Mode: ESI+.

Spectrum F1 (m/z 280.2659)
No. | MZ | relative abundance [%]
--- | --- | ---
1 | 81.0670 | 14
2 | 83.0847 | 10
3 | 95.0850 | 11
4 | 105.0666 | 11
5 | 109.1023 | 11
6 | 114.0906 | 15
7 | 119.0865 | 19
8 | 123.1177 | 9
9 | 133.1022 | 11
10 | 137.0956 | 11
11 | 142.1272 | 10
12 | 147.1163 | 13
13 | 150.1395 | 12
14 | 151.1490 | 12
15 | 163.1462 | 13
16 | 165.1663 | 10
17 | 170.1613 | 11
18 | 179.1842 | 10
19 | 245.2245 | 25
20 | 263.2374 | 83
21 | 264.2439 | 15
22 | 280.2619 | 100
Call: Small ions: 151.1490 C11H19+, 123.1177 C9H15+, 109.1023 C8H13+. It comes off at 9.0 min.

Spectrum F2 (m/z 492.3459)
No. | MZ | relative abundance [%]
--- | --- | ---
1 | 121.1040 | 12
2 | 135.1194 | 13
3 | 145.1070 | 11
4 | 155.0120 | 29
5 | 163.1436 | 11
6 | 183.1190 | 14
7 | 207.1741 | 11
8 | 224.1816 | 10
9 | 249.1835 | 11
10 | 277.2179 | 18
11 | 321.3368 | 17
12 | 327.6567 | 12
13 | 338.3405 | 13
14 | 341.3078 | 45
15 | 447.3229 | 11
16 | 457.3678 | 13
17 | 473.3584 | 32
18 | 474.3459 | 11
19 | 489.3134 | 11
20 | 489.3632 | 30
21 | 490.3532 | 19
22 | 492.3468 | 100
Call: The ion is C25H51NO6P+. A better scan would help confirm this. It comes off at 9.0 min.

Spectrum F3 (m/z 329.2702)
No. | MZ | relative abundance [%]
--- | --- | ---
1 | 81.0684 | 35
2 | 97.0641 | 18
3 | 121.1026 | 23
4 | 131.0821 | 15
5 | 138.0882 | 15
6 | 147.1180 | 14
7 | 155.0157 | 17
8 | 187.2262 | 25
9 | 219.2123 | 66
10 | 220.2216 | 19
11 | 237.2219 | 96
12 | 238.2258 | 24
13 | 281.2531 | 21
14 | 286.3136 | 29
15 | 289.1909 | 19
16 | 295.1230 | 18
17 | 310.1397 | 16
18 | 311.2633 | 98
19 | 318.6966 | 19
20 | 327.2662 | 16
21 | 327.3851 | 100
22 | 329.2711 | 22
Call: The ion is C19H37O4+. Much of the strong signal is not assigned to this ion. It comes off at 9.0 min.

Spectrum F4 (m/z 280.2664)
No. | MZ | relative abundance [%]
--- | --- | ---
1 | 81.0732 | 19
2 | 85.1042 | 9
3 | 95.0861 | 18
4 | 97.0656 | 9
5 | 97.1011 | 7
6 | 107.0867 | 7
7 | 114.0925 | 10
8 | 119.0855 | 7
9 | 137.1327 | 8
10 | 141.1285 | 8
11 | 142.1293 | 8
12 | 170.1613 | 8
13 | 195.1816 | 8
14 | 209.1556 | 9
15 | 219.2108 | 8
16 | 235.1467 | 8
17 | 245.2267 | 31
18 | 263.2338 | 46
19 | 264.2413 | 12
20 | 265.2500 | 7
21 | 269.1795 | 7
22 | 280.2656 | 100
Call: The ion is C18H34NO+. A better scan would help confirm this. It comes off at 9.0 min.

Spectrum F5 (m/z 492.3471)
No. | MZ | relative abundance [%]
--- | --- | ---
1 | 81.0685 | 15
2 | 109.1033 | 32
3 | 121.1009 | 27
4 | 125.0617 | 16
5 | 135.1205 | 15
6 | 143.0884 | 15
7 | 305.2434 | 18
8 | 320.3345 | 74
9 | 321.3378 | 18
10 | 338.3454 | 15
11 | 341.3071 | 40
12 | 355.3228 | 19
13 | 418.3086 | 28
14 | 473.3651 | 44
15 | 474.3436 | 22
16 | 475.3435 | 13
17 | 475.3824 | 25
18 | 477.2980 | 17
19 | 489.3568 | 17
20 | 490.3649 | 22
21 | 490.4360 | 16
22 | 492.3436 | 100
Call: The ion is C25H51NO6P+. A better scan would help confirm this. It comes off at 9.0 min.

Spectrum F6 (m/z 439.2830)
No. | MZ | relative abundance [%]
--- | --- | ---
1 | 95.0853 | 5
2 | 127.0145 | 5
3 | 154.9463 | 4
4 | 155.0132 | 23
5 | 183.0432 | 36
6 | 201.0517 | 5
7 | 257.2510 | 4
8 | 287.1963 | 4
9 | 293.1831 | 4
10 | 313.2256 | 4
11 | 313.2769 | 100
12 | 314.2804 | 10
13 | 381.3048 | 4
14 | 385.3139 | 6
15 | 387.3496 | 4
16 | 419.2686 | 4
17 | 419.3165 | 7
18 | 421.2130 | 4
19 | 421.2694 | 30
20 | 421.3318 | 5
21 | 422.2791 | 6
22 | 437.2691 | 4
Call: Tentatively CCCCCCCCCCCCCCCC(=O)OCC(O)COP(=O)(O)OCC or a related isomer (C21H43O7P, [M+H]+). Class: Glycerophospholipids. It comes off at 9.0 min.
Ranked candidates for C21H43O7P [M+H]+: CCCCCCCCCCCCCCCC(=O)OCC(O)COP(=O)(O)OCC 56%; CCCCCCCCCCCCCCCC(=O)OCC(O)COP(=O)(OC)OC 9%; something else 35%
Peaks: 95.0853: C7H11+; 183.0432: C5H12O5P+; 201.0517: C5H14O6P+; 257.2510: C16H33O2+ (loss of C5H11O5P); 313.2769: C19H37O3+ (loss of C2H7O4P)

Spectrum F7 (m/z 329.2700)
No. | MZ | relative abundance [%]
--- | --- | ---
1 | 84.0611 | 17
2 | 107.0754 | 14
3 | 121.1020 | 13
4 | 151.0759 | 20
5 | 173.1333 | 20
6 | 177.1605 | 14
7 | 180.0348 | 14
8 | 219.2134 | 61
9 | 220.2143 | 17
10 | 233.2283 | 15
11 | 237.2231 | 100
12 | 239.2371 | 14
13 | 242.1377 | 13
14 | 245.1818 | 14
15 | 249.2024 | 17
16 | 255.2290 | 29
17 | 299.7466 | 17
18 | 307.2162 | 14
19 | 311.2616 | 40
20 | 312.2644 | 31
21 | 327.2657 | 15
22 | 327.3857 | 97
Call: The ion is C19H37O4+. It comes off at 9.0 min.

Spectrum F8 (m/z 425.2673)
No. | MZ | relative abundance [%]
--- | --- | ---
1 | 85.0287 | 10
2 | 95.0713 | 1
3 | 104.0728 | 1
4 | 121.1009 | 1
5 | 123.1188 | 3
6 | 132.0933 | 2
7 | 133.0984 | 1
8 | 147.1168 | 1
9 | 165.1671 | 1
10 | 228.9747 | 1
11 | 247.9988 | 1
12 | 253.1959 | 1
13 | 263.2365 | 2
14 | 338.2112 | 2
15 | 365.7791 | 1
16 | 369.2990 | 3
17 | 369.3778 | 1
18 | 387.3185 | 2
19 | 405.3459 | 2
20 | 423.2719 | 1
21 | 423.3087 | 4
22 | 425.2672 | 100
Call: Best ion formula, uncertain: C20H42O7P+. A better scan would help confirm this. It comes off at 9.0 min.

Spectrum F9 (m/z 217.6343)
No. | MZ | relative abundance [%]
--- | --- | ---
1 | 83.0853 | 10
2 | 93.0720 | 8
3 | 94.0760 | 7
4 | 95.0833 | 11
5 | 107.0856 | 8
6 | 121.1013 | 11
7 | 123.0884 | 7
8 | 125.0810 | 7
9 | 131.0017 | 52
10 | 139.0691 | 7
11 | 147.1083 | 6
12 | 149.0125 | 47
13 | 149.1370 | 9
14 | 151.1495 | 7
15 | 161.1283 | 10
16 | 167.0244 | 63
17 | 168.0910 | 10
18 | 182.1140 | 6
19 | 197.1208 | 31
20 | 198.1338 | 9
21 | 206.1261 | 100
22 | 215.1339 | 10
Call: Not annotated. It comes off at 9.1 min.

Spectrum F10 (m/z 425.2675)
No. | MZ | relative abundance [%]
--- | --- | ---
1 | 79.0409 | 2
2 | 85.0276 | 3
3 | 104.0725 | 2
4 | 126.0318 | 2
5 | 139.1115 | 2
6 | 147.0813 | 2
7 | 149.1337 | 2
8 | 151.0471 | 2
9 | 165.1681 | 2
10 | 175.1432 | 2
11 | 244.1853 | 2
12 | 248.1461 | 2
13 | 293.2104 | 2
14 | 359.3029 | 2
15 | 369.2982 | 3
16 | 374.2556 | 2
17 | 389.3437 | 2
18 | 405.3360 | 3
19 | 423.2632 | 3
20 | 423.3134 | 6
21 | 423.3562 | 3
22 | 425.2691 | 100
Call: Best ion formula, uncertain: C20H42O7P+. A better scan would help confirm this. It comes off at 9.1 min.

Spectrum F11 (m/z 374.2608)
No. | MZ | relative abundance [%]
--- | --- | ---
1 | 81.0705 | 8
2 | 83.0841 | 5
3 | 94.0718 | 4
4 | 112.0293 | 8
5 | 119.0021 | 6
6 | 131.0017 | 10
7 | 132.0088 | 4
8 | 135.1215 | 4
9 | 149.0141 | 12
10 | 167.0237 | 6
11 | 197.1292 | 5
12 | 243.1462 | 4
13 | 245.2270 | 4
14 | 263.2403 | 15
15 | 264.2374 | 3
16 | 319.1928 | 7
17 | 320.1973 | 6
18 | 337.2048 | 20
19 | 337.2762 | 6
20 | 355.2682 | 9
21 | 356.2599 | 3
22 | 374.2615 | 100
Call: Small ions: 81.0705 C6H9+. It comes off at 9.1 min.

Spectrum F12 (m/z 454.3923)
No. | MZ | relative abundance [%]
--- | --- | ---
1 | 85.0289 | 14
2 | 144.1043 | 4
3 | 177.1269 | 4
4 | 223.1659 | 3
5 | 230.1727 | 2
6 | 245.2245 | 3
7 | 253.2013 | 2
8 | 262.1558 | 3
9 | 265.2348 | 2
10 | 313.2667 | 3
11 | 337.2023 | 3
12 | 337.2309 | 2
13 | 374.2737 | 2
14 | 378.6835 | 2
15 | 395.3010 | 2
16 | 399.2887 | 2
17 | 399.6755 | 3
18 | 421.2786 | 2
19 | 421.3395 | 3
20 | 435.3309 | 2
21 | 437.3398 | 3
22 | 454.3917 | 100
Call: The ion is C27H52NO4+. A better scan would help confirm this. It comes off at 9.1 min.

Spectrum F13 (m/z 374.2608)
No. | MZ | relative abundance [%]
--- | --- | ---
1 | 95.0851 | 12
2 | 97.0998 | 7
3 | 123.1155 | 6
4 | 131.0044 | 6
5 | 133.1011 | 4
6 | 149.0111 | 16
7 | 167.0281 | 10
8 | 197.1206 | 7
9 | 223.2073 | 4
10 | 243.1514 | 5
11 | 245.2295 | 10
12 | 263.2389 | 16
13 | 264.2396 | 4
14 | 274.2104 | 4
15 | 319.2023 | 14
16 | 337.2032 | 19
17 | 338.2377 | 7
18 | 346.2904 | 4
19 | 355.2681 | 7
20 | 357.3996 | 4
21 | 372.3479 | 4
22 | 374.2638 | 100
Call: Not annotated. It comes off at 9.1 min.

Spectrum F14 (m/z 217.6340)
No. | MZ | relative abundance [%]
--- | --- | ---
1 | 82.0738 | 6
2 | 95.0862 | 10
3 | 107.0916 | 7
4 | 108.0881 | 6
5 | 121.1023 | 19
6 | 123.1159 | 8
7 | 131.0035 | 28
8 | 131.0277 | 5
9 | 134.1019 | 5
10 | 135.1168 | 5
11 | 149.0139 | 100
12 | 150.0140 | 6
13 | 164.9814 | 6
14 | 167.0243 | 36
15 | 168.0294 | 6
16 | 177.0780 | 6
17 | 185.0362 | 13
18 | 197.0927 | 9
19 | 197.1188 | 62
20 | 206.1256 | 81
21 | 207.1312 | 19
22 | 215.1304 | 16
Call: Unknown. It comes off at 9.1 min.

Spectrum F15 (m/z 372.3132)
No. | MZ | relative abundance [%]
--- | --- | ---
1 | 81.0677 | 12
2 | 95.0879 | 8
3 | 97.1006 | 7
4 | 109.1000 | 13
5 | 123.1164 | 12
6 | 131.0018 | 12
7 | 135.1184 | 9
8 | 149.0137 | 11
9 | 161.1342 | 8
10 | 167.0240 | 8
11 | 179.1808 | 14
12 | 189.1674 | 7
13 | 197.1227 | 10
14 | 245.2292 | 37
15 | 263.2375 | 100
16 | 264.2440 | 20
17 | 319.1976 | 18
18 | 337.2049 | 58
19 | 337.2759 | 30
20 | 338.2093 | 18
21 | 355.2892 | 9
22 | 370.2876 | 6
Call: Likely formula C21H38O4 ([M+NH4]+, ion C21H42NO4+). It comes off at 9.1 min.
Peaks: 97.1006: C7H13+; 123.1164: C9H15+; 135.1184: C10H15+; 161.1342: C12H17+; 179.1808: C13H23+ (loss of C8H19NO4); 245.2292: C18H29+ (loss of C3H13NO4); 263.2375: C18H31O+ (loss of C3H11NO3); 337.2759: C21H37O3+ (loss of H2O + NH3); 355.2892: C21H39O4+ (loss of NH3)

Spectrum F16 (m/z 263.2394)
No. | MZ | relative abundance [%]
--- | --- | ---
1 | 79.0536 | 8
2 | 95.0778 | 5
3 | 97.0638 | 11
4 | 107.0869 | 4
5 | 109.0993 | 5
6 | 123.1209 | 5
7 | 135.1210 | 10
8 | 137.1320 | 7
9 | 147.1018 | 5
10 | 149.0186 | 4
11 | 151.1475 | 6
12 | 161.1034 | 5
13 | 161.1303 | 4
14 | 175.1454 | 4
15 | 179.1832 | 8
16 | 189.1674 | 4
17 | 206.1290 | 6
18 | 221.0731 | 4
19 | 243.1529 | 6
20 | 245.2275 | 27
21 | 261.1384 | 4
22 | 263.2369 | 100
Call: Best ion formula, uncertain: C18H31O+. May be an in-source fragment. It comes off at 9.2 min.

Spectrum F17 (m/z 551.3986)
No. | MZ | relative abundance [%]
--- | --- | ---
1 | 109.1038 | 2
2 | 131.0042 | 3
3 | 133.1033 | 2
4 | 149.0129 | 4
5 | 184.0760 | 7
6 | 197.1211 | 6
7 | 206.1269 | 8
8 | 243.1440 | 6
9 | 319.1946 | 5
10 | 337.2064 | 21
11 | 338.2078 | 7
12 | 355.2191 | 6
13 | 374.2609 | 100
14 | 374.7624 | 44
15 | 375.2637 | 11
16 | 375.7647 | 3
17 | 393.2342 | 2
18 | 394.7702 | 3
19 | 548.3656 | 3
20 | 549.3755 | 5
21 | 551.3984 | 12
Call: Best ion formula, uncertain: C31H56N2O4P+. This ion alone may not settle the call. It comes off at 9.2 min.
Peaks: 149.0129: C3H6N2O3P+; 184.0760: C12H10NO+; 355.2191: C18H32N2O3P+ (loss of C13H24O); 551.3984: C31H56N2O4P+ precursor

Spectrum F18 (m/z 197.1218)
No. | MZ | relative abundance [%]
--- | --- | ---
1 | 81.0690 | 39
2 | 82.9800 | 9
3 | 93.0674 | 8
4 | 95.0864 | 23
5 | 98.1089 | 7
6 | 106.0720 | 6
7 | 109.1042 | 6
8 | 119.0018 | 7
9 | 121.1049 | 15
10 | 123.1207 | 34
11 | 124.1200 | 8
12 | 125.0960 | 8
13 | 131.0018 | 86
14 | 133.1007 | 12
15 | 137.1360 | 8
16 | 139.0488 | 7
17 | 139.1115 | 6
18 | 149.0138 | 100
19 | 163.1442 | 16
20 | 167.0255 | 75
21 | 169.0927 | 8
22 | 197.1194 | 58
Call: Mass differences fit C2H2O3 to 123.1207. It comes off at 9.2 min.

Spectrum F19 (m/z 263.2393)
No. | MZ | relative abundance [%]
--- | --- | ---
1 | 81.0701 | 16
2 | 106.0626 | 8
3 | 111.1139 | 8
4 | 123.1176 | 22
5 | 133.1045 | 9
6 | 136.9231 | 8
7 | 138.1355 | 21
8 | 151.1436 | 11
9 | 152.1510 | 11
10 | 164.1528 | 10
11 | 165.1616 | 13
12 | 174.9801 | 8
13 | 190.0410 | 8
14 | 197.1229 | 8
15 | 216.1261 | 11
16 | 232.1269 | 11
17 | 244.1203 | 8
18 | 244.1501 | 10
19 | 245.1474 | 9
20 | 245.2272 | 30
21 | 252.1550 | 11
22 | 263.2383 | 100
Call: Best ion formula, uncertain: C18H31O+. It comes off at 9.2 min.

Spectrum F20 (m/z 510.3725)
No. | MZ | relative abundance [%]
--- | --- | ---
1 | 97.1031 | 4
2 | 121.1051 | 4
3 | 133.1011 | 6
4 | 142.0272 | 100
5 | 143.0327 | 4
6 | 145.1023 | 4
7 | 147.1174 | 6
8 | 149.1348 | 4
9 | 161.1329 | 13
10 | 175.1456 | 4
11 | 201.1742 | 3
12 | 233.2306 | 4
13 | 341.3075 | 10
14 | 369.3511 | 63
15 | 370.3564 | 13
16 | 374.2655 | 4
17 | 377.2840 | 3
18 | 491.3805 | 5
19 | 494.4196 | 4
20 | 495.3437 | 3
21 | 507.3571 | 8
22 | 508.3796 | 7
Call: [M+H]+ of C29H52NO4P; probably CC(C)CCCC(C)C1CCC2C3CC=C4CC(OP(=O)(O)OCCN)CCC4(C)C3CCC12C or a near isomer. Class: Steroids and steroid derivatives. It comes off at 9.2 min.
Ranked candidates for C29H52NO4P [M+H]+: CC(C)CCCC(C)C1CCC2C3CC=C4CC(OP(=O)(O)OCCN)CCC4(C)C3CCC12C 34%; something else 66%
Peaks: 97.1031: C7H13+; 133.1011: C10H13+; 142.0272: C2H9NO4P+; 147.1174: C11H15+; 161.1329: C12H17+; 369.3511: C27H45+ (loss of C2H8NO4P)

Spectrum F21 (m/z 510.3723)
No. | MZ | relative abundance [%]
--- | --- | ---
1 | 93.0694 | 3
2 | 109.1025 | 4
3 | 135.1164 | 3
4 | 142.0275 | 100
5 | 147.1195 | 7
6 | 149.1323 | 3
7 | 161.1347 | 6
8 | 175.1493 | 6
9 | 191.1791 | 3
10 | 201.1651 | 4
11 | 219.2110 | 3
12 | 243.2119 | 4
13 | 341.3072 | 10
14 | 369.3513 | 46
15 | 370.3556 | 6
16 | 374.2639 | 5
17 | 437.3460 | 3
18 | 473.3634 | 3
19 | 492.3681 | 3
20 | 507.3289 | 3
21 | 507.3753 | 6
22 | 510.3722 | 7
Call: [M+H]+ of C29H52NO4P; probably CC(C)CCCC(C)C1CCC2C3CC=C4CC(OP(=O)(O)OCCN)CCC4(C)C3CCC12C or a near isomer. Class: Steroids and steroid derivatives. It comes off at 9.2 min.
Ranked candidates for C29H52NO4P [M+H]+: CC(C)CCCC(C)C1CCC2C3CC=C4CC(OP(=O)(O)OCCN)CCC4(C)C3CCC12C 34%; something else 66%
Peaks: 109.1025: C8H13+; 142.0275: C2H9NO4P+; 161.1347: C12H17+; 175.1493: C13H19+; 201.1651: C15H21+; 369.3513: C27H45+ (loss of C2H8NO4P); 510.3722: C29H53NO4P+ precursor

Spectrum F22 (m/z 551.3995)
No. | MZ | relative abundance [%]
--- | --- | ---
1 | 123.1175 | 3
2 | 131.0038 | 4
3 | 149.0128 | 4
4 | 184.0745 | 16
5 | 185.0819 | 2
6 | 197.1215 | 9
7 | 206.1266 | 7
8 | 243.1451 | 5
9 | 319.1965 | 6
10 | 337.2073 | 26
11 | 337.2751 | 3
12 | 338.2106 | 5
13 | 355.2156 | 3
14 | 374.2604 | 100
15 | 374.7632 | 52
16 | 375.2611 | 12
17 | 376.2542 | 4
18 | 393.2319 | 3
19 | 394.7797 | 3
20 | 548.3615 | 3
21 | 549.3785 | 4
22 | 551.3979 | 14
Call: Best ion formula, uncertain: C31H56N2O4P+. This ion alone may not settle the call. It comes off at 9.2 min.
Peaks: 184.0745: C5H15NO4P+; 551.3979: C31H56N2O4P+ precursor

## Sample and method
Organism: Mus musculus
MS platform: maXis
Preparation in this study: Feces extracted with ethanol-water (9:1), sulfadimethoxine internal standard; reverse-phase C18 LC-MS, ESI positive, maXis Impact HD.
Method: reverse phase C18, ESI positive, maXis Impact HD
Health: obese, CD8KO
Extract: ethanol-water (9:1)
Genotype: Cd8a knockout
Strain: C57Bl/6
Antibiotics: none
Treatment: high-fat diet
Time: 11 months
Material: feces
Study: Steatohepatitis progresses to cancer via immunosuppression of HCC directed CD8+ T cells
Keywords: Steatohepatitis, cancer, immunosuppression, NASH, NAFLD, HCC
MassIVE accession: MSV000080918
